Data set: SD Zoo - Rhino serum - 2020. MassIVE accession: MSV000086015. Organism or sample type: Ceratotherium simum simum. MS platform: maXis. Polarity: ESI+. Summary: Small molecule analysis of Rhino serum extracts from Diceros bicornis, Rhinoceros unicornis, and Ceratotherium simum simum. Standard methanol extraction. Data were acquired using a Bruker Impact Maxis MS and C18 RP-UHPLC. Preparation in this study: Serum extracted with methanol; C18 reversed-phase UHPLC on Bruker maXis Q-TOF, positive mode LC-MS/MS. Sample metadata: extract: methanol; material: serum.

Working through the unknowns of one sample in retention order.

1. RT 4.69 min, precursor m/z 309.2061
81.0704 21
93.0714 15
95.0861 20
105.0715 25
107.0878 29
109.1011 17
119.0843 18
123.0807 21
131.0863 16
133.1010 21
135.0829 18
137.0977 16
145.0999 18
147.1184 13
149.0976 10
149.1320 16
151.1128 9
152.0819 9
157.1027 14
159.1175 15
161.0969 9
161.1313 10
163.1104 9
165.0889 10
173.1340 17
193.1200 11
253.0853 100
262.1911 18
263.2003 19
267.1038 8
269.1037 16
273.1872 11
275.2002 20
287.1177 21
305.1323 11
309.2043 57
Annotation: Precursor loses 2 H2O to 273.1872, CH2O2 to 263.2003. Small ions: 173.1340 C13H17+, 159.1175 C12H15+, 149.0976 C10H13O+, 147.1184 C11H15+, 137.0977 C9H13O+, 131.0863 C10H11+, 105.0715 C8H9+, 95.0861 C7H11+, 93.0714 C7H9+, 81.0704 C6H9+. No formula scored well. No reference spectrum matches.

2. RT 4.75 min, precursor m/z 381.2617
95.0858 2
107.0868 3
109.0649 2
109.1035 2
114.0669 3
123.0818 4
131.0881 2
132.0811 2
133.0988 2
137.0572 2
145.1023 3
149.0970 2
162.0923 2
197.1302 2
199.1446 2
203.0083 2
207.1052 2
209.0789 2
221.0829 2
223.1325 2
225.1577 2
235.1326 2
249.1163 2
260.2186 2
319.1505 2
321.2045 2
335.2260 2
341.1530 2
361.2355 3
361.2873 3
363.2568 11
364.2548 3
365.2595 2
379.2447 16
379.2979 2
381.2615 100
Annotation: Small ions: 145.1023 C11H13+, 132.0811 C9H10N+, 123.0818 C8H11O+, 107.0868 C8H11+, 95.0858 C7H11+. No formula scored well. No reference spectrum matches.

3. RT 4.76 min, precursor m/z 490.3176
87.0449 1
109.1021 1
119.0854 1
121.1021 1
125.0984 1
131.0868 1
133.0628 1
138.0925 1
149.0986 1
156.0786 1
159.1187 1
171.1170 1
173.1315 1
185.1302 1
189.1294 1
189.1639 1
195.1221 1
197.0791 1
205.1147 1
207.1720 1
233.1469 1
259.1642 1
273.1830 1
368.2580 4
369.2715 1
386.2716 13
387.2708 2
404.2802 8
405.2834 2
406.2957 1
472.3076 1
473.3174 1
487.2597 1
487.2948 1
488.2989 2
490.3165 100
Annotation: Ion formula probably C28H44NO6+. Confidence 0.55.
Peak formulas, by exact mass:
  m/z 87.0449 C4H7O2+
  m/z 109.1021 C8H13+
  m/z 119.0854 C9H11+
  m/z 121.1021 C9H13+
  m/z 131.0868 C10H11+
  m/z 138.0925 C8H12NO+
  m/z 159.1187 C12H15+
  m/z 171.1170 C13H15+
  m/z 189.1294 C13H17O+
  m/z 189.1639 C14H21+
  m/z 386.2716 C24H36NO3+
  m/z 404.2802 C24H38NO4+ (C4H6O2 lost)
  m/z 406.2957 C24H40NO4+ (C4H4O2 lost)
  m/z 472.3076 C28H42NO5+ (H2O lost)
  m/z 490.3165 precursor

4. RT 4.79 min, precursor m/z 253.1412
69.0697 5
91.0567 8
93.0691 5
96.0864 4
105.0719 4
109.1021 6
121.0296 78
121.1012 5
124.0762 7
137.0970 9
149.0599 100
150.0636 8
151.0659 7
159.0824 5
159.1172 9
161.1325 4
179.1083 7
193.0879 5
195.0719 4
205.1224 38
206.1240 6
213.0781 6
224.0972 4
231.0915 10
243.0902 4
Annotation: The ion is C12H22NaO4+. Another ion of the same compound would help confirm this.

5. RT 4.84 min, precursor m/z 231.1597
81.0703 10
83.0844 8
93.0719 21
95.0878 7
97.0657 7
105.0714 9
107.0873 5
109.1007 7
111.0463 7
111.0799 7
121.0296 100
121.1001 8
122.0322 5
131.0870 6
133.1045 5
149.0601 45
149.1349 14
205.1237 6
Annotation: The ion is C12H23O4+. A better scan would help confirm this.

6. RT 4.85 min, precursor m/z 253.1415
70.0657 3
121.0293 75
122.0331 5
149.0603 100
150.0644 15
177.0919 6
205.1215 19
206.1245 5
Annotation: The ion is C12H22NaO4+. Another ion of the same compound would help confirm this.

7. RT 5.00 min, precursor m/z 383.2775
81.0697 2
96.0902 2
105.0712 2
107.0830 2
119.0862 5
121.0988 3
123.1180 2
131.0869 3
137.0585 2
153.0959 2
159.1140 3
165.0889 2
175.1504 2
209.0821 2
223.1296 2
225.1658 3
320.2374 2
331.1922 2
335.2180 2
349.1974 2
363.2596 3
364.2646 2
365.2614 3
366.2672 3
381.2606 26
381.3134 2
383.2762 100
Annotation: Small ions: 131.0869 C10H11+, 123.1180 C9H15+, 119.0862 C9H11+, 105.0712 C8H9+, 81.0697 C6H9+. No formula scored well. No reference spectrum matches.

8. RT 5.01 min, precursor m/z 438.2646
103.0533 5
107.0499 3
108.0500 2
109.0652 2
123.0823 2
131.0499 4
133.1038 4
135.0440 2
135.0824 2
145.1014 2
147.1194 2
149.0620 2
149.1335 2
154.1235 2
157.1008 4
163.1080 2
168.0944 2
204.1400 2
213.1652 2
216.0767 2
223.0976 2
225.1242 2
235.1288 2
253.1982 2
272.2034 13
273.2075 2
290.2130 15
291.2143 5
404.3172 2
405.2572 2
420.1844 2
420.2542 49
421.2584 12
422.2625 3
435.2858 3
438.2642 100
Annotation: Ion C27H36NO4+, likely [M+H]+ of C27H35NO4; structure open. Confidence 0.70.
Peak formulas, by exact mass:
  m/z 107.0499 C7H7O+
  m/z 109.0652 C7H9O+
  m/z 131.0499 C9H7O+
  m/z 213.1652 C16H21+
  m/z 253.1982 C19H25+
  m/z 272.2034 C18H26NO+
  m/z 290.2130 C18H28NO2+
  m/z 420.2542 C27H34NO3+ (H2O lost)
  m/z 438.2642 precursor

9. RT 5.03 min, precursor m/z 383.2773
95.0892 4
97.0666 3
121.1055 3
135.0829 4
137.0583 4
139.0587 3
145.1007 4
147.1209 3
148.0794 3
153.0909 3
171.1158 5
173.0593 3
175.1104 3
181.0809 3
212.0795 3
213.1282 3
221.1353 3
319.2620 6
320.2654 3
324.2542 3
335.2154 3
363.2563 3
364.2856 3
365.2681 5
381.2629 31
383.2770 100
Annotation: Ion formula probably C20H40NaO5+.

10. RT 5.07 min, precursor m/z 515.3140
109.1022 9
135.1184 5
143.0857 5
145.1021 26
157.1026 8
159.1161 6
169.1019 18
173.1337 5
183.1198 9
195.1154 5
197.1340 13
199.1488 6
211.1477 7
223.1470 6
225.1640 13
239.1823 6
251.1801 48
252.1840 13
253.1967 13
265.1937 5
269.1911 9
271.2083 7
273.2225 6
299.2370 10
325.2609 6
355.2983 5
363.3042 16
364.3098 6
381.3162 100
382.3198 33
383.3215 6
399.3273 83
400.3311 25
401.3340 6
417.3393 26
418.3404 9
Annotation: Ion formula probably C27H48O7P+.

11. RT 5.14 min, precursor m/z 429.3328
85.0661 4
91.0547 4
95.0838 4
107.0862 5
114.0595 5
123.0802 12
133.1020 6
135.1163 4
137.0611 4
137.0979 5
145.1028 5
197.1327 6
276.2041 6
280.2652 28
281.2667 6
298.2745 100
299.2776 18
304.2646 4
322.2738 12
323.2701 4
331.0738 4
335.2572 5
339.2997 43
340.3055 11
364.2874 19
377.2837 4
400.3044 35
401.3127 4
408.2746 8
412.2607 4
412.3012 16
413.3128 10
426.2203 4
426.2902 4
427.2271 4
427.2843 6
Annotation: Small ions: 145.1028 C11H13+, 137.0979 C9H13O+, 133.1020 C10H13+. No formula scored well. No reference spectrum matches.

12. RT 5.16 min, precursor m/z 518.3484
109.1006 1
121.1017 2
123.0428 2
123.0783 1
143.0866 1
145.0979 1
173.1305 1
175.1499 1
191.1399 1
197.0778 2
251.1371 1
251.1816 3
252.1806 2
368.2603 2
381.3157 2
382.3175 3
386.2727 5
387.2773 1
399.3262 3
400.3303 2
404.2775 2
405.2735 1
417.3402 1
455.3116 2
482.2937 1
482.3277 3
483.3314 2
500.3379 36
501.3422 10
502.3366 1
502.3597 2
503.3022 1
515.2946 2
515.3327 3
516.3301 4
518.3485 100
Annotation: Ion formula probably C30H48NO6+. A better scan would help confirm this. Confidence 0.71.
Peak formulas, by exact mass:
  m/z 121.1017 C9H13+
  m/z 251.1816 C19H23+
  m/z 252.1806 C11H26NO5+
  m/z 368.2603 C24H34NO2+
  m/z 381.3157 C27H41O+
  m/z 386.2727 C24H36NO3+
  m/z 399.3262 C27H43O2+
  m/z 482.3277 C30H44NO4+ (2 H2O lost)
  m/z 500.3379 C30H46NO5+ (H2O lost)
  m/z 518.3485 precursor

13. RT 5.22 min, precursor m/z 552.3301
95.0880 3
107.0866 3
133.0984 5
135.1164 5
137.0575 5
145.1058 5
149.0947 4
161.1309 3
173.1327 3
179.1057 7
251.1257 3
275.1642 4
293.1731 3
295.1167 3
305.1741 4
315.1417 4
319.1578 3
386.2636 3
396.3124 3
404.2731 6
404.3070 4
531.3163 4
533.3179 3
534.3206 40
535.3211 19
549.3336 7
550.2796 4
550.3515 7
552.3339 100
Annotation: Ion formula probably C31H47NNaO6+. Confidence 0.62.
Peak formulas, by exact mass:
  m/z 107.0866 C8H11+
  m/z 137.0575 C6H10NaO2+
  m/z 149.0947 C8H14NaO+
  m/z 173.1327 C13H17+
  m/z 179.1057 C9H16NaO2+
  m/z 251.1257 C12H20NaO4+
  m/z 293.1731 C15H26NaO4+
  m/z 295.1167 C13H20NaO6+
  m/z 305.1741 C16H26NaO4+
  m/z 319.1578 C18H23O5+
  m/z 534.3206 C31H45NNaO5+ (H2O lost)
  m/z 552.3339 precursor

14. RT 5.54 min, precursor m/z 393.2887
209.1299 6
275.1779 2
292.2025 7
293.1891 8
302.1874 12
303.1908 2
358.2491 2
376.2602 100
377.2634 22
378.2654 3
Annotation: Tentatively CC(C)(C)C(=O)Nc1cc(NC(=O)C(C)(C)C)cc(NC(=O)C(C)(C)C)c1 (C21H33N3O3, [M+NH4]+). Class: Benzene and substituted derivatives. Confidence 0.67.
Ranked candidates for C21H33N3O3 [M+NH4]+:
  CC(C)(C)C(=O)Nc1cc(NC(=O)C(C)(C)C)cc(NC(=O)C(C)(C)C)c1 67%
  N-[3,5-bis(2-methylbutanoylamino)phenyl]-2-methylbutanamide, CCC(C)C(=O)Nc1cc(NC(=O)C(C)CC)cc(NC(=O)C(C)CC)c1 5%
  other 28%
Peak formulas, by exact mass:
  m/z 209.1299 C11H17N2O2+
  m/z 292.2025 C16H26N3O2+
  m/z 293.1891 C16H25N2O3+
  m/z 302.1874 C19H26O3+•
  m/z 376.2602 C21H34N3O3+ (NH3 lost)

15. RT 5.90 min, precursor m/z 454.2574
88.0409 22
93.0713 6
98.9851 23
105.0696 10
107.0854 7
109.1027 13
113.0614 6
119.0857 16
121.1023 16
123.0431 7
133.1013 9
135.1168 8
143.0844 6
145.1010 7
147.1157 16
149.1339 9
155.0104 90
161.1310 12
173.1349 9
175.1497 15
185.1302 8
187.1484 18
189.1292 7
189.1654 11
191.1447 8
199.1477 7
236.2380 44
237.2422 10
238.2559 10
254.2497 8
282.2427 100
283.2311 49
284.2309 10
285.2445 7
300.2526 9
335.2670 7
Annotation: A weak lead: LPS O-14:1, C20H40NO8P, [M+H]+. Confidence 0.69.
Peak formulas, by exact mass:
  m/z 93.0713 C7H9+
  m/z 98.9851 H4O4P+
  m/z 105.0696 C8H9+
  m/z 107.0854 C8H11+
  m/z 109.1027 C8H13+
  m/z 113.0614 C6H9O2+
  m/z 119.0857 C9H11+
  m/z 121.1023 C9H13+
  m/z 133.1013 C10H13+
  m/z 135.1168 C10H15+
  m/z 145.1010 C11H13+
  m/z 149.1339 C11H17+
  m/z 155.0104 C3H8O5P+
  m/z 175.1497 C13H19+
  m/z 187.1484 C14H19+
  m/z 189.1292 C13H17O+
  m/z 189.1654 C14H21+
  m/z 191.1447 C13H19O+
  m/z 236.2380 C16H30N+
  m/z 254.2497 C16H32NO+
  m/z 282.2427 C17H32NO2+
  m/z 285.2445 C17H33O3+

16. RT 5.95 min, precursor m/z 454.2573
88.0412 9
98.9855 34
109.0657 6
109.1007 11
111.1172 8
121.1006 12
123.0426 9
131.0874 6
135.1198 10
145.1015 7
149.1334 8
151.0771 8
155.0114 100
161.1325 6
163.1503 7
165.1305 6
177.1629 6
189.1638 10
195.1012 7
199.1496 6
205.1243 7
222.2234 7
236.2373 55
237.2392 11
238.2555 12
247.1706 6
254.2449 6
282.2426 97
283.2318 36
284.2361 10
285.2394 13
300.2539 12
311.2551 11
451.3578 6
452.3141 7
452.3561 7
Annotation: A weak lead: LPS O-14:1, C20H40NO8P, [M+H]+. Confidence 0.68.
Peak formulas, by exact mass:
  m/z 98.9855 H4O4P+
  m/z 109.0657 C7H9O+
  m/z 109.1007 C8H13+
  m/z 111.1172 C8H15+
  m/z 145.1015 C11H13+
  m/z 149.1334 C11H17+
  m/z 151.0771 C9H11O2+
  m/z 155.0114 C3H8O5P+
  m/z 161.1325 C12H17+
  m/z 189.1638 C14H21+
  m/z 195.1012 C11H15O3+
  m/z 199.1496 C15H19+
  m/z 205.1243 C13H17O2+
  m/z 222.2234 C15H28N+
  m/z 236.2373 C16H30N+
  m/z 238.2555 C16H32N+
  m/z 247.1706 C16H23O2+
  m/z 282.2426 C17H32NO2+
  m/z 300.2539 C17H34NO3+
